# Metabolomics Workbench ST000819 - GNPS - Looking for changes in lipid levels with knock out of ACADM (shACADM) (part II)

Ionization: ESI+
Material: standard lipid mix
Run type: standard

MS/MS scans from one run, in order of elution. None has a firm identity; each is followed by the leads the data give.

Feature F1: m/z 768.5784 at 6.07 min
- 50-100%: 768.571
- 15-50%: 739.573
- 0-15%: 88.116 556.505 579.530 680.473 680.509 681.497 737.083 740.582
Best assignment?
Best ion formula, uncertain: C44H81NO7P+. What was isolated is the M+2 isotope of that ion.

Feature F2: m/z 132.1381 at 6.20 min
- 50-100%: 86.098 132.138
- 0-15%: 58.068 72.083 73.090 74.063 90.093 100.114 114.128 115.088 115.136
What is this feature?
Ion formula C7H18NO+; adduct and structure open. This scan alone may not settle the call.

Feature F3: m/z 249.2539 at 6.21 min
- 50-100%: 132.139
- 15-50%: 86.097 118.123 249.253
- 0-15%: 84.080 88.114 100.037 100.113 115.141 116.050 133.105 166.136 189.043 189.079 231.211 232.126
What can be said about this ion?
Fragments with one fitting formula: 132.139 C7H18NO+, 118.123 C6H16NO+.

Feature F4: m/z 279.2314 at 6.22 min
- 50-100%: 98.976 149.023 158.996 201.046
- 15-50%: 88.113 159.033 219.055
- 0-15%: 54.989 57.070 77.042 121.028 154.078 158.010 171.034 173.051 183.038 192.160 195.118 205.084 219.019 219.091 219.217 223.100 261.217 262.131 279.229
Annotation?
Best ion formula, uncertain: C18H31O2+. Another ion of the same compound would help confirm this. Some main peaks are unassigned, so the spectrum may be mixed.

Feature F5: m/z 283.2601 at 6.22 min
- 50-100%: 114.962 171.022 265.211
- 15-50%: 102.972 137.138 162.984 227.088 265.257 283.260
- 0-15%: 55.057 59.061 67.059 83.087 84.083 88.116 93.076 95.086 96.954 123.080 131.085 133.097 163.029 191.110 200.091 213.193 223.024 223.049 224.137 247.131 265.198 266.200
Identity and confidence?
Fragments with one fitting formula: 59.061 C2H7N2+.

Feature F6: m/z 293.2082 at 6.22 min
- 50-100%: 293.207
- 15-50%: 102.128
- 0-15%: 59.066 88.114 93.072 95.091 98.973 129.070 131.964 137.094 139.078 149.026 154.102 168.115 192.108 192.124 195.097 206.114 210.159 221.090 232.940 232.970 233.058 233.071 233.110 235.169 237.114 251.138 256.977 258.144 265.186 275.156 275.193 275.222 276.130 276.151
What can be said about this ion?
Fragments with one fitting formula: 102.128 C6H16N+.

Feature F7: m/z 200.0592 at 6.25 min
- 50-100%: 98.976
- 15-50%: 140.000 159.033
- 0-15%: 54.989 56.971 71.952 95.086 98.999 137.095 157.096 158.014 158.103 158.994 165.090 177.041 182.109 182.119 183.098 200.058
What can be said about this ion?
Probably not a sample metabolite as such: calcium adduct ion, CaC7H14NO3+. (p = 0.58)

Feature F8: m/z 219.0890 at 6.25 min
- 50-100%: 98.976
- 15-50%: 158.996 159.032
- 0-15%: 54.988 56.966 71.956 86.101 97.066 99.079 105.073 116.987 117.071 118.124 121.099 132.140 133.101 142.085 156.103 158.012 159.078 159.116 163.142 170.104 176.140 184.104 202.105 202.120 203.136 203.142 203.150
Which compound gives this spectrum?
Likely metal adduct ion. (p = 0.71)

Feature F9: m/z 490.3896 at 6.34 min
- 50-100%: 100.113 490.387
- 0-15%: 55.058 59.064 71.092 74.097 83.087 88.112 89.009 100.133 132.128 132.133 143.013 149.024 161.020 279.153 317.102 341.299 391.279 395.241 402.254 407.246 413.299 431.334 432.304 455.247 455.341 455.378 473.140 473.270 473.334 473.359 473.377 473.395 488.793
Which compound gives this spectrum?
Fragments with one fitting formula: 100.113 C6H14N+. Tentative formulas, best first: C30H52NO4+ (48% of fragment height).

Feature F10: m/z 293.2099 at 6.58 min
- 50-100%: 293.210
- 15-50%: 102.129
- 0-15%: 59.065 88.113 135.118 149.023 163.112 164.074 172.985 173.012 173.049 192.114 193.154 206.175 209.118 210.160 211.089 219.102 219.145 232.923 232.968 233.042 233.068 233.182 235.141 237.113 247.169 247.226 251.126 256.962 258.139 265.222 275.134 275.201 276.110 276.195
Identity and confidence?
Best ion formula, uncertain: C16H30NaO3+. Another ion of the same compound would help confirm this.

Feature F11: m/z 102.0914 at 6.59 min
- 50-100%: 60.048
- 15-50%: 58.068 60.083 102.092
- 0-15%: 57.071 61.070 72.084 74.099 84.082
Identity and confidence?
Best ion formula, uncertain: C5H12NO+.

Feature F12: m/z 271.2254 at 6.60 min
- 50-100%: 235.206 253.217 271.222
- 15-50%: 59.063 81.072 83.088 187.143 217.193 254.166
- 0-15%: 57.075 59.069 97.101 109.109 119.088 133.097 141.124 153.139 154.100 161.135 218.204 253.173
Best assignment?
Mass differences fit 2 H2O to 235.206, 3 H2O to 217.193. Tentative formulas, best first: C16H31O3+ (37% of fragment height). Under C16H31O3+: fragment formulas: 253.217 C16H29O2+, 235.206 C16H27O+, 217.193 C16H25+, 97.101 C7H13+.

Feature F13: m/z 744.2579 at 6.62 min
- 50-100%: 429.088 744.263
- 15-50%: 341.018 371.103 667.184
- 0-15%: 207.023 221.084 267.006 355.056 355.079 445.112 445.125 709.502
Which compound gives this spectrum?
Likely siloxane background ion. (p = 0.95)

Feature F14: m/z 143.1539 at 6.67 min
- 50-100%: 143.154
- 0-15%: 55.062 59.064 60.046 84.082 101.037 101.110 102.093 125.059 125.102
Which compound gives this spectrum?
Best ion formula, uncertain: C8H19N2+. The call may need more than this one scan.

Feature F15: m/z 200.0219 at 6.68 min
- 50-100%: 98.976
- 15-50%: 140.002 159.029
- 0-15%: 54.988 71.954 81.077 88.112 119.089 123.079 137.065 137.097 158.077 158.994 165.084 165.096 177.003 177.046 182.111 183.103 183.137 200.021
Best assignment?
Probably not a sample metabolite as such: calcium adduct ion, CaC6H10NO4+. (p = 0.80)
